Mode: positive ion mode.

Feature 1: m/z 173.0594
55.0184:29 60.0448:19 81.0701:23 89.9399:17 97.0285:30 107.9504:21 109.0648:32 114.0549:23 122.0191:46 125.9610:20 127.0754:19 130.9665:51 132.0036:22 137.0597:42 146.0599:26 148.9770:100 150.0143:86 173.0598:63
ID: Ion formula probably C11H9O2+. Some main peaks are unassigned, so the spectrum may be mixed. Retention 81 s.

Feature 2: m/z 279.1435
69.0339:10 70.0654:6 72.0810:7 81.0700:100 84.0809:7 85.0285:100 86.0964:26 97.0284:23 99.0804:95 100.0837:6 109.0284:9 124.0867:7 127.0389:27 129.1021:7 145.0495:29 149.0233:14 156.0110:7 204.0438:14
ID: Neutral losses: C6H12O6 to 99.0804. Small ions: 124.0867 C6H10N3+, 86.0964 C5H12N+, 85.0285 C4H5O2+, 84.0809 C5H10N+, 81.0700 C6H9+, 72.0810 C4H10N+, 70.0654 C4H8N+, 69.0339 C4H5O+. Commonly read as 86.0964 (leucine or isoleucine immonium), though other structures fit. Retention 82 s.

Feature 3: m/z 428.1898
81.0701:14[C6H9+] 85.0285:21[C4H5O2+] 87.0441:10[C4H7O2+] 97.0285:19[C5H5O2+] 99.0804:30[C6H11O+] 115.0389:29[C5H7O3+] 127.0388:9[C6H7O3+] 133.0496:23[C5H9O4+] 137.0597:100[C8H9O2+] 138.0629:10 145.0495:17[C6H9O4+] 147.0440:14[C9H7O2+] 161.0598:27[C10H9O2+] 162.0675:12[C10H10O2+•] 179.0703:10[C10H11O3+] 203.0702:28[C12H11O3+] 221.0809:26[C12H13O4+] 345.1333:9[C19H21O6+ (loss of CH9NO3)]
ID: Tentatively COc1cc(C(O)C(CO)Oc2ccc(C(O)C(O)CO)cc2OC)ccc1O or a related isomer (C20H26O9, [M+NH4]+). Estimated probability 0.52. Retention 82 s.
Ranked candidates for C20H26O9 [M+NH4]+: COc1cc(C(O)C(CO)Oc2ccc(C(O)C(O)CO)cc2OC)ccc1O 0.44; something else 0.56

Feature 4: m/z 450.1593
69.0339:20[C4H5O+] 70.0655:10 72.0811:12 85.0285:38[C4H5O2+] 86.0964:9 87.0441:24[C4H7O2+] 97.0284:38[C5H5O2+] 107.0491:100[C7H7O+] 108.0522:10 110.0711:9 115.0389:57[C5H7O3+] 127.0389:13[C6H7O3+] 133.0497:44[C5H9O4+] 140.0710:16 145.0496:20[C6H9O4+] 150.0760:11[C5H12NO4+] 152.0563:8[C4H10NO5+] 182.0815:5[C9H12NO3+]
ID: Likely formula C18H24O12 ([M+NH4]+, ion C18H28NO12+). Estimated probability 0.70. Retention 81 s.
Ranked candidates for C18H24O12 [M+NH4]+: O=C(O)c1ccc(OC2OC(COC3OCC(O)(CO)C3O)C(O)C(O)C2O)cc1 0.19; Apiosylglucosyl 4-hydroxybenzoate, O=C(OC1OC(COC2OCC(O)(CO)C2O)C(O)C(O)C1O)c1ccc(O)cc1 0.10; something else 0.71

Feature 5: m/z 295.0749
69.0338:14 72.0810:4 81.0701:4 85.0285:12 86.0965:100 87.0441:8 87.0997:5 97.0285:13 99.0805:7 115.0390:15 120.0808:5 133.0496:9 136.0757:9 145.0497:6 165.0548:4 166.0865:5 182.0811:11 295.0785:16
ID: Formula candidates: C13H15N2O4S+ (96% of fragment height). The first would be C13H14N2O4S as [M+H]+. If C13H15N2O4S+: peaks explained: 182.0811 C9H12NO3+, 166.0865 C9H12NO2+, 165.0548 C9H9O3+, 145.0497 C6H9O4+, 136.0757 C8H10NO+, 133.0496 C5H9O4+, 120.0808 C8H10N+, 115.0390 C5H7O3+, 99.0805 C6H11O+, 97.0285 C5H5O2+, 87.0441 C4H7O2+, 85.0285 C4H5O2+, 81.0701 C6H9+, 72.0810 C4H10N+, 69.0338 C4H5O+. Retention 80 s.

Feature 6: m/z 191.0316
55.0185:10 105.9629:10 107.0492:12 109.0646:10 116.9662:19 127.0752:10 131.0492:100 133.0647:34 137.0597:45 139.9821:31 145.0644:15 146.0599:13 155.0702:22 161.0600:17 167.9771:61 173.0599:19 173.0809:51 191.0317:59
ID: Ion formula C8H8NaO4+; adduct and structure open. Another ion of the same compound would help confirm this. Some main peaks are unassigned, so the spectrum may be mixed. Retention 78 s.

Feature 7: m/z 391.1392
57.0704:10[C4H9+] 71.0858:16[C5H11+] 86.0966:8 135.0442:5[C8H7O2+] 137.0598:31[C8H9O2+] 149.0234:100[C8H5O3+] 150.0268:9 151.0391:38[C8H7O3+] 161.0601:6[C10H9O2+] 167.0339:27[C8H7O4+] 178.0624:15[C10H10O3+•] 195.0653:14[C10H11O4+] 196.0731:10[C10H12O4+•] 203.0701:6[C12H11O3+] 217.1370:5 230.1399:7 307.1640:10 355.1885:6
ID: Likely formula C20H22O8 ([M+H]+, ion C20H23O8+). Estimated probability 0.87. Retention 78 s.

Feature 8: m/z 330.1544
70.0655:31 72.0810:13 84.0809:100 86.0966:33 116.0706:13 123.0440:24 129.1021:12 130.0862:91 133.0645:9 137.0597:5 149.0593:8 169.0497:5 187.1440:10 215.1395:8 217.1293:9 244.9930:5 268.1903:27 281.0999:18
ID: Small ions: 116.0706 C5H10NO2+, 86.0966 C5H12N+, 84.0809 C5H10N+, 72.0810 C4H10N+, 70.0655 C4H8N+. Commonly read as 86.0966 (leucine or isoleucine immonium), 84.0809 (lysine or pipecolate immonium), 70.0655 (proline immonium), though other structures fit. Retention 82 s.

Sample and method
Source: Mus musculus
MS platform: Q Exactive
Material: feces
Method: C18 UHPLC, Q Exactive, positive mode
Strain: C57BL/6N
Study: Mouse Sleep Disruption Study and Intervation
Keywords: Sleep Disruption
